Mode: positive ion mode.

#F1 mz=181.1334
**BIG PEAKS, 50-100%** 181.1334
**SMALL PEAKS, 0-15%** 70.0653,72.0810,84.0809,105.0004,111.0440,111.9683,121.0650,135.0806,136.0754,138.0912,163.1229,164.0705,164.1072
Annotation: Ion C10H17N2O+, likely [M+H]+ of C10H16N2O; structure open. tR 44 s.
Peak assignments: 70.0653: C4H8N+; 72.0810: C4H10N+; 84.0809: C5H10N+ (C5H7NO lost); 121.0650: C8H9O+ (C2H8N2 lost); 135.0806: C9H11O+ (CH6N2 lost); 136.0754: C8H10NO+ (C2H7N lost); 138.0912: C8H12NO+ (C2H5N lost); 163.1229: C10H15N2+ (H2O lost); 164.1072: C10H14NO+ (NH3 lost); 181.1334: precursor

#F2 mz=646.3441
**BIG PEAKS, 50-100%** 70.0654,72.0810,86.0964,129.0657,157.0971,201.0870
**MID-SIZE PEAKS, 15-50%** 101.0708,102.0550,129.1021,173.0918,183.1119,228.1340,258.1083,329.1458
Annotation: Small ions: 173.0918 C7H13N2O3+, 157.0971 C7H13N2O2+, 129.0657 C5H9N2O2+, 102.0550 C4H8NO2+, 101.0708 C4H9N2O+, 86.0964 C5H12N+, 72.0810 C4H10N+, 70.0654 C4H8N+. tR 95 s.

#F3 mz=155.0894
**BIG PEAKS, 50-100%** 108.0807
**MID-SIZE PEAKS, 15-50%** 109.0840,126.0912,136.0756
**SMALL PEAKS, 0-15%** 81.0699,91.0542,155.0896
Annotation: Ion formula C8H12NO2+; adduct and structure open. The selected precursor is its M+1 isotope peak. tR 25 s.

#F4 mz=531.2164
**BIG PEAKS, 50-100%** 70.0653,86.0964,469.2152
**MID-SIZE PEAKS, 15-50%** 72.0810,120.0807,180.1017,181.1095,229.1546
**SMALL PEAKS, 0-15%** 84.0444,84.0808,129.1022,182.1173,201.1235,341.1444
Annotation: Small ions: 129.1022 C6H13N2O+, 120.0807 C8H10N+, 86.0964 C5H12N+, 84.0808 C5H10N+, 84.0444 C4H6NO+, 72.0810 C4H10N+, 70.0653 C4H8N+. tR 125 s.

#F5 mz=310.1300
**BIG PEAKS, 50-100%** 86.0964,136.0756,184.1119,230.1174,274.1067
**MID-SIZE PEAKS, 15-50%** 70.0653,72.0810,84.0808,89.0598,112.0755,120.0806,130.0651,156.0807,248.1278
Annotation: Small ions: 156.0807 C11H10N+, 130.0651 C9H8N+, 120.0806 C8H10N+, 89.0598 C4H9O2+, 86.0964 C5H12N+, 84.0808 C5H10N+, 72.0810 C4H10N+, 70.0653 C4H8N+. tR 124 s.

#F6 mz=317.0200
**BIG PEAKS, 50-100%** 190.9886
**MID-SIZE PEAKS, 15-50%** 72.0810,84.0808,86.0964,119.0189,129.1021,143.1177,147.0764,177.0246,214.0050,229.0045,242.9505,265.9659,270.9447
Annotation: Small ions: 86.0964 C5H12N+, 84.0808 C5H10N+, 72.0810 C4H10N+. Tentative formulas, best first: C7H14N2O8PS+ 0.10. tR 19 s.

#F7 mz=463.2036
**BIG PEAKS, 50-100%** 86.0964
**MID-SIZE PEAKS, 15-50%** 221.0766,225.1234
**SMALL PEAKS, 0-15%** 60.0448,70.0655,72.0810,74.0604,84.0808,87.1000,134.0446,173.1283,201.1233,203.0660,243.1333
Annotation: Tentative composition C18H31N4O10+. tR 84 s.
Peak assignments: 60.0448: C2H6NO+; 70.0655: C4H8N+; 72.0810: C4H10N+; 74.0604: C3H8NO+; 84.0808: C5H10N+; 86.0964: C5H12N+; 134.0446: C4H8NO4+; 173.1283: C8H17N2O2+; 201.1233: C9H17N2O3+; 203.0660: C7H11N2O5+; 221.0766: C7H13N2O6+; 225.1234: C11H17N2O3+; 243.1333: C11H19N2O4+

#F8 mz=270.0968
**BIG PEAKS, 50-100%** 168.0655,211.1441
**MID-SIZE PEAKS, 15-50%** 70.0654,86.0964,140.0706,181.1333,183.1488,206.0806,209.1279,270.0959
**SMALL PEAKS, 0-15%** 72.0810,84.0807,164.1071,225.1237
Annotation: Tentative composition C12H16NO6+. tR 43 s.
Peak assignments: 70.0654: C4H8N+; 72.0810: C4H10N+; 84.0807: C5H10N+; 86.0964: C5H12N+; 140.0706: C7H10NO2+; 164.1071: C10H14NO+; 168.0655: C8H10NO3+; 206.0806: C11H12NO3+ (CH2O2 + H2O lost); 270.0959: precursor

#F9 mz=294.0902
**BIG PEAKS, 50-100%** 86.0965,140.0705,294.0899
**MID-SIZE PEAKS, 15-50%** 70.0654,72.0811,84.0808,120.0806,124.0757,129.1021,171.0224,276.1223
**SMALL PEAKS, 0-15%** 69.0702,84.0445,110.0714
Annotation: Tentative composition C13H16N3O3S+. tR 115 s.
Peak assignments: 69.0702: C5H9+; 70.0654: C4H8N+; 72.0811: C4H10N+; 84.0445: C4H6NO+; 84.0808: C5H10N+; 86.0965: C5H12N+; 110.0714: C5H8N3+; 120.0806: C8H10N+; 124.0757: C7H10NO+; 140.0705: C7H10NO2+; 171.0224: C6H7N2O2S+; 294.0899: precursor

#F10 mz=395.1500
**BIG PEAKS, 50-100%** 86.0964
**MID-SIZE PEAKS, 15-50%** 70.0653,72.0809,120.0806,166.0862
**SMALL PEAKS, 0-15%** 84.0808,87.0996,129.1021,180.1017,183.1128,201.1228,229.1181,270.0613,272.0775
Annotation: Small ions: 120.0806 C8H10N+, 86.0964 C5H12N+, 84.0808 C5H10N+, 72.0809 C4H10N+, 70.0653 C4H8N+. tR 124 s.

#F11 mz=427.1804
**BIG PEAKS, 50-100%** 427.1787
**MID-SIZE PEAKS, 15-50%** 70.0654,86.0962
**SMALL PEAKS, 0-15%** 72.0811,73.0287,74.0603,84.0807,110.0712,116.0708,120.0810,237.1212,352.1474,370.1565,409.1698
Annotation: Precursor loses H2O to 409.1698. Small ions: 120.0810 C8H10N+, 116.0708 C5H10NO2+, 110.0712 C5H8N3+, 86.0962 C5H12N+, 84.0807 C5H10N+, 74.0603 C3H8NO+, 73.0287 C3H5O2+, 72.0811 C4H10N+, 70.0654 C4H8N+. tR 81 s.

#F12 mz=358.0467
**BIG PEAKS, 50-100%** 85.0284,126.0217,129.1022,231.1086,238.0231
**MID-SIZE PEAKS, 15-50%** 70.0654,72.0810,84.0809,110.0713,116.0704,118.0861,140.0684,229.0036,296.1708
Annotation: Precursor loses C5H7NO3 to 229.0036. Small ions: 129.1022 C6H13N2O+, 118.0861 C5H12NO2+, 116.0704 C5H10NO2+, 85.0284 C4H5O2+, 84.0809 C5H10N+, 72.0810 C4H10N+, 70.0654 C4H8N+. tR 19 s.

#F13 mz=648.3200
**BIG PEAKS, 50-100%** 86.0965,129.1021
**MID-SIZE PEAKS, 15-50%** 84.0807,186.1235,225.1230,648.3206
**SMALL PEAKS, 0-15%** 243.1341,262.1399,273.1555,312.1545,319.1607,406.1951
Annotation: Small ions: 86.0965 C5H12N+, 84.0807 C5H10N+. tR 61 s.

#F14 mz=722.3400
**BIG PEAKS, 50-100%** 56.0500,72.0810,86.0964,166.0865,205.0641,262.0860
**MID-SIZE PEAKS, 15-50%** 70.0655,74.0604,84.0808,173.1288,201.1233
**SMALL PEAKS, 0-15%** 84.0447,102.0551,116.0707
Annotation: Small ions: 116.0707 C5H10NO2+, 102.0551 C4H8NO2+, 86.0964 C5H12N+, 84.0808 C5H10N+, 84.0447 C4H6NO+, 74.0604 C3H8NO+, 72.0810 C4H10N+, 70.0655 C4H8N+, 56.0500 C3H6N+. tR 95 s.

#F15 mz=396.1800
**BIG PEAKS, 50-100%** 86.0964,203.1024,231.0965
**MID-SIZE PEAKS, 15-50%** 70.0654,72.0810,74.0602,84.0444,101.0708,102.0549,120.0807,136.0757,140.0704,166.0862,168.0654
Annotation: Small ions: 136.0757 C8H10NO+, 120.0807 C8H10N+, 102.0549 C4H8NO2+, 101.0708 C4H9N2O+, 86.0964 C5H12N+, 84.0444 C4H6NO+, 74.0602 C3H8NO+, 72.0810 C4H10N+, 70.0654 C4H8N+. Tentative formulas, best first: C15H30N3O7S+ 0.13. tR 91 s.

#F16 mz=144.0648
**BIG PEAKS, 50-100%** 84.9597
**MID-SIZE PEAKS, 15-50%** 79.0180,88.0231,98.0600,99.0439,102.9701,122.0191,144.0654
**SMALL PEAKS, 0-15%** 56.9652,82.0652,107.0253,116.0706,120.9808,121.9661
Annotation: Ion C6H10NO3+, likely [M+H]+ of C6H9NO3; structure open. Much of the strong signal is not assigned to this ion. tR 115 s.

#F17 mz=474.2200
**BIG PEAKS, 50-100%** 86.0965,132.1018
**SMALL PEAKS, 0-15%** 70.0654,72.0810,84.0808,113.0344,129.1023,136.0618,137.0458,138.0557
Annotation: Small ions: 137.0458 C5H5N4O+, 132.1018 C6H14NO2+, 129.1023 C6H13N2O+, 113.0344 C4H5N2O2+, 86.0965 C5H12N+, 84.0808 C5H10N+, 72.0810 C4H10N+, 70.0654 C4H8N+. tR 22 s.

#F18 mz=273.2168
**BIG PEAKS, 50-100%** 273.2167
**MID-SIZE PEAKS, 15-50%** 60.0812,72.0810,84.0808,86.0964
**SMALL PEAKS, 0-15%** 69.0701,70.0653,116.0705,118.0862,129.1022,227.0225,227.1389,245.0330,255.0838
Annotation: Tentative composition C14H29N2O3+. tR 85 s.
Peak assignments: 60.0812: C3H10N+; 69.0701: C5H9+; 70.0653: C4H8N+; 72.0810: C4H10N+; 84.0808: C5H10N+; 86.0964: C5H12N+; 116.0705: C5H10NO2+; 118.0862: C5H12NO2+; 129.1022: C6H13N2O+; 273.2167: precursor

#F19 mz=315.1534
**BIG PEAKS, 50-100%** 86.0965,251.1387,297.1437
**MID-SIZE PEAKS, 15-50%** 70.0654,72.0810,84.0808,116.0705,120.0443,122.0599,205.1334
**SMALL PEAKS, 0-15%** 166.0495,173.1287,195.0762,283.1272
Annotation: Ion C14H23N2O6+, likely [M+H]+ of C14H22N2O6; structure open. A better scan would help confirm this. tR 74 s.
Peak assignments: 70.0654: C4H8N+; 72.0810: C4H10N+; 84.0808: C5H10N+; 86.0965: C5H12N+; 116.0705: C5H10NO2+; 120.0443: C7H6NO+; 122.0599: C7H8NO+; 166.0495: C8H8NO3+; 173.1287: C8H17N2O2+; 195.0762: C9H11N2O3+; 205.1334: C12H17N2O+; 251.1387: C13H19N2O3+ (CH2O2 + H2O lost); 297.1437: C14H21N2O5+ (H2O lost)

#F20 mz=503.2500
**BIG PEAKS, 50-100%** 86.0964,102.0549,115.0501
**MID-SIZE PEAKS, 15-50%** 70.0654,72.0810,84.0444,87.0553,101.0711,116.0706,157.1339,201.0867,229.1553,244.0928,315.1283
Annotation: Small ions: 157.1339 C8H17N2O+, 116.0706 C5H10NO2+, 115.0501 C4H7N2O2+, 102.0549 C4H8NO2+, 101.0711 C4H9N2O+, 87.0553 C3H7N2O+, 86.0964 C5H12N+, 84.0444 C4H6NO+, 72.0810 C4H10N+, 70.0654 C4H8N+. tR 56 s.

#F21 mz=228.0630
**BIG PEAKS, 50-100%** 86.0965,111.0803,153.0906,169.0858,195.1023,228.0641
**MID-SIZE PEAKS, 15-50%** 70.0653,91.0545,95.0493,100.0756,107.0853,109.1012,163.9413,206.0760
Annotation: Tentative composition C11H11NNaO3+. This ion alone may not settle the call. tR 142 s.

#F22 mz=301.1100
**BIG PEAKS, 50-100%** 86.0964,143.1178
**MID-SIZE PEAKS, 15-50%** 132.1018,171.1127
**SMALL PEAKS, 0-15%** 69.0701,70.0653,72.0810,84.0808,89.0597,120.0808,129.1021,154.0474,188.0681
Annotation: Small ions: 89.0597 C4H9O2+, 86.0964 C5H12N+, 84.0808 C5H10N+, 72.0810 C4H10N+, 70.0653 C4H8N+. tR 120 s.

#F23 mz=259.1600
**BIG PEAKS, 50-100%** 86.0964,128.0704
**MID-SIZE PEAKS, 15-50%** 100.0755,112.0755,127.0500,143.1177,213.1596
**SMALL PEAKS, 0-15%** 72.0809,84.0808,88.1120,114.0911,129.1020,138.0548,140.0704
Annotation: Small ions: 88.1120 C5H14N+, 86.0964 C5H12N+, 84.0808 C5H10N+, 72.0809 C4H10N+. tR 29 s.

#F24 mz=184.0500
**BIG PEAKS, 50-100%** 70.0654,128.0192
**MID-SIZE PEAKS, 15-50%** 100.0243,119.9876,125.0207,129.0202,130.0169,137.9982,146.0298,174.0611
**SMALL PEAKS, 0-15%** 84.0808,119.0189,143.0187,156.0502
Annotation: Unassigned. tR 17 s.

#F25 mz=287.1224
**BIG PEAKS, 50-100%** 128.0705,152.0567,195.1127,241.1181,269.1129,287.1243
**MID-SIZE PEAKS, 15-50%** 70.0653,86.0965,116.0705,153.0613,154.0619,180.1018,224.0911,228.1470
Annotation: Tentative composition C12H19N2O6+. Class: Carboxylic acids and derivatives. tR 22 s.
Peak assignments: 70.0653: C4H8N+; 86.0965: C5H12N+; 116.0705: C5H10NO2+; 128.0705: C6H10NO2+; 154.0619: C8H10O3+•; 180.1018: C10H14NO2+; 195.1127: C10H15N2O2+ (C2H4O4 lost); 224.0911: C11H14NO4+ (CH5NO2 lost); 241.1181: C11H17N2O4+ (CH2O2 lost); 269.1129: C12H17N2O5+ (H2O lost); 287.1243: precursor

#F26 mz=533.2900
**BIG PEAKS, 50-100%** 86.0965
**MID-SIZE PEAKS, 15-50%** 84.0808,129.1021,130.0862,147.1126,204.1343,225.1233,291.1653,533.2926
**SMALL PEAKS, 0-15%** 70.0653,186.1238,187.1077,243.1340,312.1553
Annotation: Small ions: 147.1126 C6H15N2O2+, 130.0862 C6H12NO2+, 86.0965 C5H12N+, 84.0808 C5H10N+, 70.0653 C4H8N+. Tentative formulas, best first: C26H41N6O4S+ 0.11. tR 42 s.

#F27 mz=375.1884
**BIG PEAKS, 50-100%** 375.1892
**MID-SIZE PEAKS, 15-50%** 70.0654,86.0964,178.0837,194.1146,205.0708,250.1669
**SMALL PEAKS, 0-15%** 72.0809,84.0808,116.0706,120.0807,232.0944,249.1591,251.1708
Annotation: Tentative composition C15H27N4O7+. This spectrum alone may not be enough to confirm it. tR 144 s.
Peak assignments: 70.0654: C4H8N+; 72.0809: C4H10N+; 84.0808: C5H10N+; 86.0964: C5H12N+; 116.0706: C5H10NO2+; 120.0807: C8H10N+; 205.0708: C8H13O6+; 249.1591: C14H21N2O2+; 250.1669: C14H22N2O2+•; 375.1892: precursor
Chance of each structure for C15H26N4O7 [M+H]+: 0.14 Leu-Asn-Glu, CC(C)CC(N)C(=O)NC(CC(N)=O)C(=O)NC(CCC(=O)O)C(=O)O; 0.03 Ile-Asn-Glu, CCC(C)C(N)C(=O)NC(CC(N)=O)C(=O)NC(CCC(=O)O)C(=O)O; 0.83 other

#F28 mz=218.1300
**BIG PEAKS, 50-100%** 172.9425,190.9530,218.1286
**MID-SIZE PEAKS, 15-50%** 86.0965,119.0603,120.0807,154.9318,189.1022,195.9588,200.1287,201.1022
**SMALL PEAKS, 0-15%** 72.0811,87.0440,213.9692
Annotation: Small ions: 120.0807 C8H10N+, 119.0603 C7H7N2+, 86.0965 C5H12N+, 72.0811 C4H10N+. tR 54 s.

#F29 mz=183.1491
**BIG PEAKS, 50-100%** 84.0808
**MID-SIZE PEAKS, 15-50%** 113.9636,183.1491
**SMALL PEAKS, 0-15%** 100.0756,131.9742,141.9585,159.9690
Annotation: Tentative composition C10H19N2O+. tR 29 s.
Peak assignments: 84.0808: C5H10N+ (C5H9NO lost); 100.0756: C5H10NO+ (C5H9N lost); 183.1491: precursor

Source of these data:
Source given for the study: environmental samples
Mass spectrometer: Q Exactive
Preparation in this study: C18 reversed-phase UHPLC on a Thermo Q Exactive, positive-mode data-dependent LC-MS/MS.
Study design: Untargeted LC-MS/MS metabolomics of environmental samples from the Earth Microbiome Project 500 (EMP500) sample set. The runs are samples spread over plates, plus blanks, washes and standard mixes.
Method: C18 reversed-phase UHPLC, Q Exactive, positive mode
Data set: EMP 500 Metabolomics
Accession: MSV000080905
